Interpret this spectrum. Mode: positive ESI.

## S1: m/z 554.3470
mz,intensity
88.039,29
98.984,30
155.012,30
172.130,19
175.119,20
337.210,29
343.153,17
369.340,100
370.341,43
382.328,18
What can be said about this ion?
Ion formula C26H53NO9P+; adduct and structure open. A better scan would help confirm this. Eluted at 476 s.

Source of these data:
Organism listed for the study: Homo sapiens
Mass spectrometer: maXis
Preparation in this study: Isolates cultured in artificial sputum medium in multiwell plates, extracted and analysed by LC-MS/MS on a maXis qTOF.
Medium: artificial sputum medium
Material: culture
Project: CF Strains ASM Media
Keywords: Cystic Fibrosis, isolates, pathogen
MassIVE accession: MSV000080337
